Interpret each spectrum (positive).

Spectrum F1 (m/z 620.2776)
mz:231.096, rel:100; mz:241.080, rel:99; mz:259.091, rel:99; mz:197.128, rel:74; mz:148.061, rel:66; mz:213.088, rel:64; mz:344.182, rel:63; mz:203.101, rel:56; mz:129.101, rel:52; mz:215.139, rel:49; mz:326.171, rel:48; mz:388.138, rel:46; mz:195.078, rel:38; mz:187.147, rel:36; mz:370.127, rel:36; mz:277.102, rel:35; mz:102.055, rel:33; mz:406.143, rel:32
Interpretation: Likely formula C25H41N5O13 ([M+H]+, ion C25H42N5O13+). A better scan would help confirm this. Estimated probability 0.90. Observed at 2.6 min.
Peaks: 102.055: C4H8NO2+; 129.101: C6H13N2O+; 187.147: C14H19+; 197.128: C10H17N2O2+; 203.101: C8H15N2O4+; 213.088: C9H13N2O4+; 215.139: C10H19N2O3+; 231.096: C9H15N2O5+; 259.091: C10H15N2O6+

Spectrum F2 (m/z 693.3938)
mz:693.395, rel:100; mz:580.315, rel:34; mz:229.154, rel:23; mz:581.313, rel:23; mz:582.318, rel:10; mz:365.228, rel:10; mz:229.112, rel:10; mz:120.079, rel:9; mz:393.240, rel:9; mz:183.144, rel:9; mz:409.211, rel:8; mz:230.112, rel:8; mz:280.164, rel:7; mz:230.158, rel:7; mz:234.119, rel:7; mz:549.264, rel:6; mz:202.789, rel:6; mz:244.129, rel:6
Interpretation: Ion formula probably C35H54N6NaO7+. Another ion of the same compound would help confirm this. Estimated probability 0.72. Observed at 4.3 min.
Peaks: 120.079: C8H10N+; 229.112: C5H17N4O6+; 549.264: C28H38N4NaO6+; 693.395: precursor

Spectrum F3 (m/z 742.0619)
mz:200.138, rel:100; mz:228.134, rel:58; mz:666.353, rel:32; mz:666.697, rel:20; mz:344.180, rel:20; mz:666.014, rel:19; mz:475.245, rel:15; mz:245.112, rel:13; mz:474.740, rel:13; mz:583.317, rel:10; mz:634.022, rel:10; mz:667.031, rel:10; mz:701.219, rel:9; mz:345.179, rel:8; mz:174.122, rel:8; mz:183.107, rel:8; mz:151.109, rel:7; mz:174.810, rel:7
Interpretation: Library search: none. No formula scored well. By mass alone: 174.122 C7H16N3O2+. Observed at 4.7 min.

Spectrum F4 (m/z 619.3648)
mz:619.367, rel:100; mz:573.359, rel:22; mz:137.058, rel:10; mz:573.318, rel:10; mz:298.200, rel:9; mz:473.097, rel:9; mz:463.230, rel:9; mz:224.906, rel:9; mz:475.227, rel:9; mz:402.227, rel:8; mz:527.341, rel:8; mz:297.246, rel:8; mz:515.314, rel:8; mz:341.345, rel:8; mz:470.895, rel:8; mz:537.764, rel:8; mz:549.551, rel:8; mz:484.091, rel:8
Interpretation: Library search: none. No formula scored well. Losses from the precursor: CH2O2 to 573.359, C2H6O to 573.318. Observed at 6.8 min.

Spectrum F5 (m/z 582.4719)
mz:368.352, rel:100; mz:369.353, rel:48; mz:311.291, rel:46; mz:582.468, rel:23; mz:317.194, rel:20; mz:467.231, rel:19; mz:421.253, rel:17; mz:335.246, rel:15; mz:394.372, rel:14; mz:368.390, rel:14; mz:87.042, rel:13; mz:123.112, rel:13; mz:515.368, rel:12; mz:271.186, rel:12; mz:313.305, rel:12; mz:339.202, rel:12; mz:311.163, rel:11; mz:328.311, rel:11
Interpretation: Ion formula probably C34H64NO6+. Estimated probability 0.60. Observed at 9.0 min.
Peaks: 311.291: C20H39O2+; 317.194: C16H29O6+; 368.352: C23H46NO2+; 368.390: C24H50NO+; 582.468: precursor

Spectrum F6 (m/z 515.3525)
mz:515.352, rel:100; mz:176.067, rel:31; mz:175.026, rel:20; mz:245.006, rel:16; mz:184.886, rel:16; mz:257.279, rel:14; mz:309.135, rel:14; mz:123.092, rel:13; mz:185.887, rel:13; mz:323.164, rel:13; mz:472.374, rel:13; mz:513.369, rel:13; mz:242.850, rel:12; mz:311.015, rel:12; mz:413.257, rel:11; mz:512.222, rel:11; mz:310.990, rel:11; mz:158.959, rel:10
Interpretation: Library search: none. No formula scored well. By mass alone: 123.092 C7H11N2+. Observed at 12.3 min.

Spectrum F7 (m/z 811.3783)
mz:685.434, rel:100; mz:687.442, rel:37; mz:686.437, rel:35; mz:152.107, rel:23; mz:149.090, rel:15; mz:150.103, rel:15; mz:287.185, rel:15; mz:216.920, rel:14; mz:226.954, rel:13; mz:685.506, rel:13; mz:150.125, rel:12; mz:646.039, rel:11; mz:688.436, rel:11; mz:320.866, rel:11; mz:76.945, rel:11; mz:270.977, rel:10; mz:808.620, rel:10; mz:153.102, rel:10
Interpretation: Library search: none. No formula scored well. By mass alone: 152.107 C9H14NO+. Observed at 13.1 min.

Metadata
Organism listed for the study: Homo sapiens
Instrument: maXis
Preparation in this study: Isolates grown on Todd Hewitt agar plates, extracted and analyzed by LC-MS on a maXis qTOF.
Medium: Todd Hewitt agar
Material: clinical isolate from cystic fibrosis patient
Project: CF Strains Todd Hewitt Agar
Accession: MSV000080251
